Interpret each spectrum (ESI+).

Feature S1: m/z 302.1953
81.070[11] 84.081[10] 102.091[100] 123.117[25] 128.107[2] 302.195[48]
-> Tentatively CC1(C)CC(OC(=O)CCC(=O)O)CC(C)(C)N1CCO (C15H27NO5, [M+H]+). Elutes at 6.2 min.
Possible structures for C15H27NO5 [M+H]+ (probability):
- CC1(C)CC(OC(=O)CCC(=O)O)CC(C)(C)N1CCO (0.65)
- CC1(C)CC(O)CC(C)(C)N1CCOC(=O)CCC(=O)O (0.05)
- CCON1C(C)(C)CC(OC(=O)CCC(=O)O)CC1(C)C (0.04)
- CC(O)N1C(C)(C)CC(OC(=O)CCC(=O)O)CC1(C)C (0.03)
- none of these (0.23)
Assigned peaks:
- 81.070: C6H9+
- 84.081: C5H10N+
- 102.091: C5H12NO+
- 123.117: C9H15+
- 302.195: C15H28NO5+ (precursor)

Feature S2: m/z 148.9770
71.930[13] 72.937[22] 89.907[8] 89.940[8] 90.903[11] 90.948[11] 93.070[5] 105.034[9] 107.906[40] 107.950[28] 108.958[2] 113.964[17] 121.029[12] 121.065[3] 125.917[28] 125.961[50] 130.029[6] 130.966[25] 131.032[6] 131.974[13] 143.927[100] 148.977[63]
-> Likely inorganic or metal-containing ion. Elutes at 6.3 min.

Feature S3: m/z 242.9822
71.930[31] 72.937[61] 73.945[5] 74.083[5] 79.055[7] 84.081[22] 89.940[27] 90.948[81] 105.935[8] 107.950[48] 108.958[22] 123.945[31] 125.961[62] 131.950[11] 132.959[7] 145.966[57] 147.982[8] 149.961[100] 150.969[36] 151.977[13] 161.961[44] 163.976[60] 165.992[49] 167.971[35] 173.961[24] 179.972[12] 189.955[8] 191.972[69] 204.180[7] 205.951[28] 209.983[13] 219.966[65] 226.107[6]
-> Likely inorganic or metal-containing ion. Elutes at 6.4 min.

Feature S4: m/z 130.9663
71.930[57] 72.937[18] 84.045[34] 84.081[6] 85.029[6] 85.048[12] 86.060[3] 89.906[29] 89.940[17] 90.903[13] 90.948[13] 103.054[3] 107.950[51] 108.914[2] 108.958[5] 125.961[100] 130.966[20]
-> Likely inorganic or metal-containing ion. Elutes at 6.3 min.

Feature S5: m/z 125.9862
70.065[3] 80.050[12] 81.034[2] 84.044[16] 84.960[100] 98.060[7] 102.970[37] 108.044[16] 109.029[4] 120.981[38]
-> Reads as calcium adduct ion (CaC3H4NO2+). Elutes at 6.4 min.

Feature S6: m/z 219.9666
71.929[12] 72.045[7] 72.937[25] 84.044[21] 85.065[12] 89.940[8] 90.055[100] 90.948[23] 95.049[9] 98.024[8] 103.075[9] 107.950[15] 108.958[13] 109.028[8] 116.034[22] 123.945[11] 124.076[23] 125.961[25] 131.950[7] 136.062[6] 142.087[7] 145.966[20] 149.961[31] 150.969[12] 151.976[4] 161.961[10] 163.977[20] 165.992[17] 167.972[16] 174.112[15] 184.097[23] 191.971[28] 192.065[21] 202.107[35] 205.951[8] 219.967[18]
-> Likely inorganic or metal-containing ion. A better scan would help confirm this. Elutes at 6.4 min.

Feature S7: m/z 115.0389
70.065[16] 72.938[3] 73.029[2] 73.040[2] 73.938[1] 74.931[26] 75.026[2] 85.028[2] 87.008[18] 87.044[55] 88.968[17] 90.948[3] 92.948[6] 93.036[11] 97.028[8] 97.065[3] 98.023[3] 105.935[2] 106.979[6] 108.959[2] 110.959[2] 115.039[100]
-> Losses from the precursor: H2O to 97.028, CO to 87.044, C2H4 to 87.008. Small ions: 97.028 C5H5O2+, 87.044 C4H7O2+, 87.008 C3H3O3+. Elutes at 6.5 min.

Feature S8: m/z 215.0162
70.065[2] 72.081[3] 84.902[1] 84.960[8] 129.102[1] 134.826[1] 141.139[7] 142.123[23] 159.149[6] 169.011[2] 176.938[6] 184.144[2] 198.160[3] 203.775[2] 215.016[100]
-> Ion formula probably C6H8NaO7+. A better scan would help confirm this. Elutes at 6.4 min.

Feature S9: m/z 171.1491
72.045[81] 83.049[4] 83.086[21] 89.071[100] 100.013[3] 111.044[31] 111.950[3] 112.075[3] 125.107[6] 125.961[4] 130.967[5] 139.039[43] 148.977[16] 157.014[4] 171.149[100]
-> Tentatively 3-Cyclohexyl-1,1-dimethylurea, CN(C)C(=O)NC1CCCCC1 (C9H18N2O, [M+H]+). Elutes at 6.6 min.
Possible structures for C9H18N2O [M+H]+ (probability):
- 3-Cyclohexyl-1,1-dimethylurea, CN(C)C(=O)NC1CCCCC1 (0.60)
- N,N,4,4,6-pentamethyl-5,6-dihydro-1,3-oxazin-2-amine, CC1CC(C)(C)N=C(N(C)C)O1 (0.03)
- none of these (0.37)
Assigned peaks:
- 72.045: C3H6NO+ (C6H13N lost)
- 83.086: C6H11+ (C3H8N2O lost)
- 89.071: C3H9N2O+ (C6H10 lost)
- 125.107: C7H13N2+ (C2H6O lost)
- 171.149: C9H19N2O+ (precursor)

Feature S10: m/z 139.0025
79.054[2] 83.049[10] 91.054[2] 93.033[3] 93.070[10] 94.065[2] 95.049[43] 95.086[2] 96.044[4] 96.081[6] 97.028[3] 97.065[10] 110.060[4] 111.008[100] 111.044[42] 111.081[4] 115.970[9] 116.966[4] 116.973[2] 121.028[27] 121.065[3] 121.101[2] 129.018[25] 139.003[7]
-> Composition C6H3O4+; not identified further. Much of the strong signal is not assigned to this ion. Elutes at 6.5 min.

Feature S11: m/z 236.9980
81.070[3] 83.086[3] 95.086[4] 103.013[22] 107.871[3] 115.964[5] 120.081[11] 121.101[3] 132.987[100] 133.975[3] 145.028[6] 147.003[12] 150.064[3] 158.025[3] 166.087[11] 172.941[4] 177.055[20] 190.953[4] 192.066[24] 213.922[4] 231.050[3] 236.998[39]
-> Unknown. Elutes at 6.3 min.

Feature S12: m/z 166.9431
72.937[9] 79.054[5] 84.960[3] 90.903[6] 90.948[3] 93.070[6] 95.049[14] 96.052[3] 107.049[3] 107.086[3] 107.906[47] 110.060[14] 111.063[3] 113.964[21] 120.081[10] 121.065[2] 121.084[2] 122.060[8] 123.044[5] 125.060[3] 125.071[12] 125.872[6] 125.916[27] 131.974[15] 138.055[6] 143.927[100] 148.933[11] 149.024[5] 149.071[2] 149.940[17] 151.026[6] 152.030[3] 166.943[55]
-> Reads as iron adduct ion (FeC2H6NO2Cl+). Elutes at 6.7 min.

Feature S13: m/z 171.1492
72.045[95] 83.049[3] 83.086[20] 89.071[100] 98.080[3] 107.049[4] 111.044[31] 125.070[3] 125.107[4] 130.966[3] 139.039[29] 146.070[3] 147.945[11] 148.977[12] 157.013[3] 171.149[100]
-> Tentatively 3-Cyclohexyl-1,1-dimethylurea, CN(C)C(=O)NC1CCCCC1 (C9H18N2O, [M+H]+). Elutes at 6.2 min.
Possible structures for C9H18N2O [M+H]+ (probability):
- 3-Cyclohexyl-1,1-dimethylurea, CN(C)C(=O)NC1CCCCC1 (0.59)
- N,N,4,4,6-pentamethyl-5,6-dihydro-1,3-oxazin-2-amine, CC1CC(C)(C)N=C(N(C)C)O1 (0.03)
- none of these (0.38)
Assigned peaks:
- 72.045: C3H6NO+ (C6H13N lost)
- 83.086: C6H11+ (C3H8N2O lost)
- 89.071: C3H9N2O+ (C6H10 lost)
- 171.149: C9H19N2O+ (precursor)

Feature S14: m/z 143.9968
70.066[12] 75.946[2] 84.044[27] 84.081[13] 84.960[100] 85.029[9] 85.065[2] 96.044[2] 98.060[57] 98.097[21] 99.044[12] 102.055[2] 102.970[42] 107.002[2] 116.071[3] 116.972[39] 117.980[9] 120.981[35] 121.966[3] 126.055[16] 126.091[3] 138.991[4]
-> Likely inorganic or metal-containing ion. A better scan would help confirm this. Elutes at 6.3 min.

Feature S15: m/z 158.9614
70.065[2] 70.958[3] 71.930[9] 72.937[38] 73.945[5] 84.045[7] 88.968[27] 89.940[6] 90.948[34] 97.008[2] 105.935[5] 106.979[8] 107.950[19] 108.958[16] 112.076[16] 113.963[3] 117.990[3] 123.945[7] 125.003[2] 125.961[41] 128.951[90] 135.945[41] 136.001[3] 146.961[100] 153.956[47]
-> Likely inorganic or metal-containing ion. Elutes at 6.5 min.

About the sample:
Organism or sample type: Solanum lycopersicum
Mass spectrometer: Q Exactive
Preparation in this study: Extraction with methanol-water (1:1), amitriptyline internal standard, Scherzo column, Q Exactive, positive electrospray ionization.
Extract: methanol-water (1:1)
Material: Seedling
Time: 2 days post planting
Method: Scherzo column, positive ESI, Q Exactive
Study: Tomato Endophyte Positive Mode
Tags: Tomato, Endophyte
